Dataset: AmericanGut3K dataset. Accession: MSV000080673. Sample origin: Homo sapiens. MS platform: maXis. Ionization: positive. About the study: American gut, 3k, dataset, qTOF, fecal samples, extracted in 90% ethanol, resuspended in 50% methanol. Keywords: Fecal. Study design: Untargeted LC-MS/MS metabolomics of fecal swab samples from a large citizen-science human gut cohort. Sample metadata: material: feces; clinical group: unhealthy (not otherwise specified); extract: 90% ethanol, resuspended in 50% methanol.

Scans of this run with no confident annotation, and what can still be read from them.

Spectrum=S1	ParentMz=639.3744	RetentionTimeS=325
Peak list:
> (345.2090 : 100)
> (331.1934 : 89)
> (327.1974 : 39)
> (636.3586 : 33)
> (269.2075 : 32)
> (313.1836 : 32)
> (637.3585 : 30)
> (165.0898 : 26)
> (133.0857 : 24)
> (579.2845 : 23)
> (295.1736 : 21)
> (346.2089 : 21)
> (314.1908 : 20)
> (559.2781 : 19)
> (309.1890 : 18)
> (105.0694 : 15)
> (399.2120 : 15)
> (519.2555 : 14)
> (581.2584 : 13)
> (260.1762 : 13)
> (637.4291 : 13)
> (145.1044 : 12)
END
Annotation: Fragments with one fitting formula: 105.0694 C8H9+. No confident formula. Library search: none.

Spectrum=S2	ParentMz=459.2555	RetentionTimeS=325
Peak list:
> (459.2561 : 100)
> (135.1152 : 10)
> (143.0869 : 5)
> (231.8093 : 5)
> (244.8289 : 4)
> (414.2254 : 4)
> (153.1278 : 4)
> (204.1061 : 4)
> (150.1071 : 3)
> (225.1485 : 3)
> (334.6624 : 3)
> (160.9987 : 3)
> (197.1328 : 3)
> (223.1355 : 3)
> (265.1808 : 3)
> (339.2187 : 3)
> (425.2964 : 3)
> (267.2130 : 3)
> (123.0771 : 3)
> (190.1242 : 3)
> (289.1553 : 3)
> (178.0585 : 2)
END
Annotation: Ion formula C21H40NaO9+; adduct and structure open. Another ion of the same compound would help confirm this.

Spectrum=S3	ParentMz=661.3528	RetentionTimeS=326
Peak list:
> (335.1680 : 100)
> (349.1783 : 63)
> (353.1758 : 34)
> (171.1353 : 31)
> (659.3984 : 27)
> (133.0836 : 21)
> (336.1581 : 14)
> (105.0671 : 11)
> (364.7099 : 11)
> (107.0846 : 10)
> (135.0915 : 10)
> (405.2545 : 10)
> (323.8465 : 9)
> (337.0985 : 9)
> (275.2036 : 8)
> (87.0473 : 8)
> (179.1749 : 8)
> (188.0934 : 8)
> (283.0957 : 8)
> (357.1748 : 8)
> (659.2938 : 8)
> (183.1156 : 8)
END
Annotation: Fragments with one fitting formula: 135.0915 C8H11N2+, 107.0846 C8H11+. No confident formula. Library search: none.

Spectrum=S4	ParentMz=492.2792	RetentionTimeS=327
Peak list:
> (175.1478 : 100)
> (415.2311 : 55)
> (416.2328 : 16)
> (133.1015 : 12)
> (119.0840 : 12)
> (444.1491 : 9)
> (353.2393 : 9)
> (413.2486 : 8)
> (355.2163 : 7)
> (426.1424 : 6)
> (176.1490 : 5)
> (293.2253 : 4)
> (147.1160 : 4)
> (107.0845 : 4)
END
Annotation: Ion C23H42NO10+, likely [M+NH4]+ of C23H38O10; structure open. Likely class: Carboxylic acids and derivatives. Confidence 0.84.
Structure candidates for C23H38O10 [M+NH4]+, most likely first: (4,6,7,9-tetraacetyloxy-5-propyldecan-2-yl) acetate, CCCC(C(CC(C)OC(C)=O)OC(C)=O)C(OC(C)=O)C(CC(C)OC(C)=O)OC(C)=O (0.09); CCCC(CC(CC(CC(CC(C)OC(C)=O)OC(C)=O)OC(C)=O)OC(C)=O)OC(C)=O (in silico) (0.05); not listed (0.86)

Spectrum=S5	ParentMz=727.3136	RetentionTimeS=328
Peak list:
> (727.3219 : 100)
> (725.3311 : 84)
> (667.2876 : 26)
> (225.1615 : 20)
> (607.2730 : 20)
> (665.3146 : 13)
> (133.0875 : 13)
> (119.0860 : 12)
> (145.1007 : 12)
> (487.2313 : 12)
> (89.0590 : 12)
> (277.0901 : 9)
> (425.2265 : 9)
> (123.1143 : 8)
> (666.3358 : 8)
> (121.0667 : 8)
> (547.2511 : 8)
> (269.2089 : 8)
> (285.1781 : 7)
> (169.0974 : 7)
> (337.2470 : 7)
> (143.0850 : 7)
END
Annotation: Fragments with one fitting formula: 145.1007 C11H13+, 143.0850 C11H11+, 119.0860 C9H11+, 89.0590 C4H9O2+. No confident formula. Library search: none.

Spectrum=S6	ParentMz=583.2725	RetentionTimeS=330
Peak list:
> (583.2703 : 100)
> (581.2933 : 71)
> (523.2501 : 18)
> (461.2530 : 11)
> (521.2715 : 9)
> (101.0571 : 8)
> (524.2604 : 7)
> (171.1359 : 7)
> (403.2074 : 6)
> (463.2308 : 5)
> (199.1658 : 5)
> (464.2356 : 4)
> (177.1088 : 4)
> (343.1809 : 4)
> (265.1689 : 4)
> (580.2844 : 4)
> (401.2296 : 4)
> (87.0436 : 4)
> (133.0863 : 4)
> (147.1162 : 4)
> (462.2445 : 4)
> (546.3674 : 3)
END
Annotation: Mass differences fit C2H4O2 to 523.2501. Tentative composition C27H44NaO12+. A better scan would help confirm this.

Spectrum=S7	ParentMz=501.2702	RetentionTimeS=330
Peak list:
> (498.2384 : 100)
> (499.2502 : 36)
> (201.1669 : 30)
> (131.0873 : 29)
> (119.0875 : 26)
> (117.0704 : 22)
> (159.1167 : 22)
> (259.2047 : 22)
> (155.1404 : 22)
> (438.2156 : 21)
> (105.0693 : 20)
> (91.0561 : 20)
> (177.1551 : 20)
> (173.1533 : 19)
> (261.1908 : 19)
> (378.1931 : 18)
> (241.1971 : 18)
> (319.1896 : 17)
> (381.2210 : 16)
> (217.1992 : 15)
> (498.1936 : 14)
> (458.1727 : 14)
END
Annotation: Tentative composition C25H41O10+. A better scan would help confirm this. Some main peaks are unassigned, so the spectrum may be mixed.

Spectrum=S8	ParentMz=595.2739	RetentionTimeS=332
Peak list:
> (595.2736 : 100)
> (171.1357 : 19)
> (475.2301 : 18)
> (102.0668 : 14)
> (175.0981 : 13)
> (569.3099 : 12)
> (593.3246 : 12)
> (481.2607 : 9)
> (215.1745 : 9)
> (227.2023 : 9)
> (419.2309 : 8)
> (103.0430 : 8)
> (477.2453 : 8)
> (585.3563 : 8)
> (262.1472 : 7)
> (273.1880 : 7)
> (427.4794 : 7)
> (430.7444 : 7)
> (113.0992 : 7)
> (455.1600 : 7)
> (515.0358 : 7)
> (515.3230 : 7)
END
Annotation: Tentative composition C28H44NaO12+. A better scan would help confirm this.
